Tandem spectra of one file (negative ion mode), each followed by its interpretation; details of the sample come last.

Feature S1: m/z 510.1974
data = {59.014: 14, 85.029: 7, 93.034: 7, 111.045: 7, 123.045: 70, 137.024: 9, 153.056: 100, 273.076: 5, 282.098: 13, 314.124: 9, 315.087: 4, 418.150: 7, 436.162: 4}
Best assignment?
By mass alone: 137.024 C7H5O3-, 123.045 C7H7O2-, 111.045 C6H7O2-, 93.034 C6H5O-, 85.029 C4H5O2-, 59.014 C2H3O2-. Energy setting: 27.5.

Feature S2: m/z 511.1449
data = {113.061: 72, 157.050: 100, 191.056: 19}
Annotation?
By mass alone: 113.061 C6H9O2-. Candidate ion formulas, none certain: C17H28N4O12P-, score 0.15. Energy setting: 27.5.

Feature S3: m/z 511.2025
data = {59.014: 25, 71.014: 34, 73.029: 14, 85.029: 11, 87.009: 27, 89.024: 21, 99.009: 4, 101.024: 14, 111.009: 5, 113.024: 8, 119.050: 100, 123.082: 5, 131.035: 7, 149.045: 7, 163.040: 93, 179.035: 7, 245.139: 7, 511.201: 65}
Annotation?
By mass alone: 123.082 C8H11O-, 119.050 C8H7O-, 113.024 C5H5O3-, 111.009 C5H3O3-, 101.024 C4H5O3-, 89.024 C3H5O3-, 87.009 C3H3O3-, 85.029 C4H5O2-, 73.029 C3H5O2-, 71.014 C3H3O2-, 59.014 C2H3O2-. Often a marker: 89.024 (lactate); isomers are possible. Energy setting: 27.5.

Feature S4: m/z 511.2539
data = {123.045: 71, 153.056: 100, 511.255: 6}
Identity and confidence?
By mass alone: 123.045 C7H7O2-. Candidate ion formulas, none certain: C26H39O10-, score 0.35. Energy setting: 27.5.

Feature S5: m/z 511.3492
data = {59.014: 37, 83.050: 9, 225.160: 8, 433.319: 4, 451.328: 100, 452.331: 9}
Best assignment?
Tentative composition C26H47N4O6-. Energy setting: 27.5.

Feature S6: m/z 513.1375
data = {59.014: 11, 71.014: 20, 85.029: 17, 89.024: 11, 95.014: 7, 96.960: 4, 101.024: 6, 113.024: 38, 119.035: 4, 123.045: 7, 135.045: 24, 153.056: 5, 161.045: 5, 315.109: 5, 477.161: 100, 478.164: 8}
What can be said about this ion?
Likely formula C20H30O13 ([M+Cl]-, ion C20H30ClO13-). Confidence 0.95. Energy setting: 27.5.
Possible structures for C20H30O13 [M+Cl]- (probability): Scroside D, OCC1OC(OC2C(O)C(CO)OC(OCCc3ccc(O)c(O)c3)C2O)C(O)C(O)C1O 0.21; none of these 0.79
Fragment ions: 315.109 = C14H19O8- (loss of C6H11ClO5); 161.045 = C6H9O5-; 153.056 = C8H9O3-; 135.045 = C8H7O2-; 123.045 = C7H7O2-; 113.024 = C5H5O3-; 101.024 = C4H5O3-; 95.014 = C5H3O2-; 89.024 = C3H5O3-; 85.029 = C4H5O2-; 71.014 = C3H3O2-; 59.014 = C2H3O2-

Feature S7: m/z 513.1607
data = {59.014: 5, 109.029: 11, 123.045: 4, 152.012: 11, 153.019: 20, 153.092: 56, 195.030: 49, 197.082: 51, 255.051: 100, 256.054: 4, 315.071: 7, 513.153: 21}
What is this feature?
Tentative composition C23H29O13-. Confidence 0.59. Energy setting: 27.5.
Fragment ions: 197.082 = C10H13O4-; 195.030 = C9H7O5-; 153.092 = C9H13O2-; 153.019 = C7H5O4-; 152.012 = C7H4O4-•; 109.029 = C6H5O2-; 59.014 = C2H3O2-

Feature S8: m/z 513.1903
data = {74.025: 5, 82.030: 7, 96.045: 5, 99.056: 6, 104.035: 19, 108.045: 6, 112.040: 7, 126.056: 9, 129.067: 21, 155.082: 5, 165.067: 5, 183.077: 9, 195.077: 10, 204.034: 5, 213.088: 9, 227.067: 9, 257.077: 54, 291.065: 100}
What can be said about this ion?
By mass alone: 129.067 C5H9N2O2-, 112.040 C5H6NO2-, 108.045 C6H6NO-, 104.035 C3H6NO3-, 99.056 C4H7N2O-, 82.030 C4H4NO-. Energy setting: 27.5.

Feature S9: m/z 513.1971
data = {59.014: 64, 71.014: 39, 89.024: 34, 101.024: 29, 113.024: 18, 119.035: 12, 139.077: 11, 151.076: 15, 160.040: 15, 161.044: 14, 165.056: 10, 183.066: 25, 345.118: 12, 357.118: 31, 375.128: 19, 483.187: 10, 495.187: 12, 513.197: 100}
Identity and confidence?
Losses from the precursor: H2O to 495.187, CH2O to 483.187. By mass alone: 113.024 C5H5O3-, 101.024 C4H5O3-, 89.024 C3H5O3-, 71.014 C3H3O2-, 59.014 C2H3O2-. Often a marker: 113.024 (hexuronic acid or hexose fragment), 89.024 (lactate); isomers are possible. Energy setting: 27.5.

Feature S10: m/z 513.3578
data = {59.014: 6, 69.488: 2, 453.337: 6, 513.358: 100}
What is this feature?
Tentative composition C32H49O5-. Energy setting: 27.5.

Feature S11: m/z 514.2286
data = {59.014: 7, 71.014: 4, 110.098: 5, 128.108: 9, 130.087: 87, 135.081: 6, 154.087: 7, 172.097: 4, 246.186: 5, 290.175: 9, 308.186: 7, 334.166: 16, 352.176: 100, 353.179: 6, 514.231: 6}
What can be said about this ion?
Losses from the precursor: C6H10O5 to 352.176, C6H12O6 to 334.166. By mass alone: 154.087 C8H12NO2-, 135.081 C9H11O-, 130.087 C6H12NO2-, 128.108 C7H14NO-, 59.014 C2H3O2-. Energy setting: 27.5.

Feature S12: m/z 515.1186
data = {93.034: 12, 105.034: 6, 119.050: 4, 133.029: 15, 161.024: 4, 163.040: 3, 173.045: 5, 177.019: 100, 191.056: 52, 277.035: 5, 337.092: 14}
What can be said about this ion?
Tentative composition C25H23O12-. Confidence 0.86. Energy setting: 27.5.
Fragment ions: 277.035 = C13H9O7-; 191.056 = C7H11O6-; 177.019 = C9H5O4-; 173.045 = C7H9O5-; 133.029 = C8H5O2-; 105.034 = C7H5O-; 93.034 = C6H5O-

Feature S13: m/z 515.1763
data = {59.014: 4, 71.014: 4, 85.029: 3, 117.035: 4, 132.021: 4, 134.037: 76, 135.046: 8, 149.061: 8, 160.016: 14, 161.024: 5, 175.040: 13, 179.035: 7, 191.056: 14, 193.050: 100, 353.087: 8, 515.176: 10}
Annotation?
Likely formula C23H32O13 ([M-H]-, ion C23H31O13-). Confidence 0.82. Energy setting: 27.5.
Fragment ions: 515.176 = C23H31O13- precursor; 353.087 = C16H17O9- (loss of C7H14O4); 193.050 = C10H9O4-; 191.056 = C7H11O6-; 179.035 = C9H7O4-; 175.040 = C10H7O3-; 161.024 = C9H5O3-; 149.061 = C9H9O2-; 135.046 = C8H7O2-; 134.037 = C8H6O2-•; 117.035 = C8H5O-; 71.014 = C3H3O2-; 59.014 = C2H3O2-

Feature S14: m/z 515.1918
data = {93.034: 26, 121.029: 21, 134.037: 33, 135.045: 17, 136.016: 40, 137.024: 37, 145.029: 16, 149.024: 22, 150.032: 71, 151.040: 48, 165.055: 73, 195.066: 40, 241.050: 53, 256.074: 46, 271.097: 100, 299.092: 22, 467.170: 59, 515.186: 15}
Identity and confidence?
Likely formula C27H32O10 ([M-H]-, ion C27H31O10-). Confidence 0.98. Energy setting: 27.5.
Possible structures for C27H32O10 [M-H]- (probability): COc1cc(C(O)C(CO)Oc2ccc(C(O)C(CO)c3ccc(O)c(OC)c3)cc2OC)ccc1O 0.43; COc1cc(C(O)C(CO)Oc2ccc(C(O)C(CO)Oc3ccccc3OC)cc2OC)ccc1O 0.04; none of these 0.53
Fragment ions: 256.074 = C15H12O4-•; 241.050 = C14H9O4-; 195.066 = C10H11O4-; 165.055 = C9H9O3-; 151.040 = C8H7O3-; 150.032 = C8H6O3-•; 149.024 = C8H5O3-; 145.029 = C9H5O2-; 137.024 = C7H5O3-; 136.016 = C7H4O3-•; 135.045 = C8H7O2-; 134.037 = C8H6O2-•; 121.029 = C7H5O2-; 93.034 = C6H5O-

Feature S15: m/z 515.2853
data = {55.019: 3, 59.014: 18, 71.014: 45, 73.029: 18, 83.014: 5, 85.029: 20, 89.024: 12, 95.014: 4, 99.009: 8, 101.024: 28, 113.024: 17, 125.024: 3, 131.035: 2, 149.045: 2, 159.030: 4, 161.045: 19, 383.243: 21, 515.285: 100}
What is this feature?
Likely formula C26H44O10 ([M-H]-, ion C26H43O10-). Confidence 0.81. Energy setting: 27.5.
Possible structures for C26H44O10 [M-H]- (probability): CC1CCC(C(C)(C)OC2OC(COC3OCC(O)C(O)C3O)C(O)C(O)C2O)CC2=C1CCC2C 0.10; none of these 0.90
Fragment ions: 515.285 = C26H43O10- precursor; 161.045 = C6H9O5-; 159.030 = C6H7O5-; 149.045 = C5H9O5-; 131.035 = C5H7O4-; 125.024 = C6H5O3-; 113.024 = C5H5O3-; 101.024 = C4H5O3-; 99.009 = C4H3O3-; 95.014 = C5H3O2-; 89.024 = C3H5O3-; 85.029 = C4H5O2-; 83.014 = C4H3O2-; 73.029 = C3H5O2-; 71.014 = C3H3O2-; 59.014 = C2H3O2-; 55.019 = C3H3O-

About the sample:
Organism listed for the study: Osmanthus fragrans
Instrument: Q Exactive
Data set: Reference metabolome of Osmanthus fragrans, several tissues, redundant spectra removed
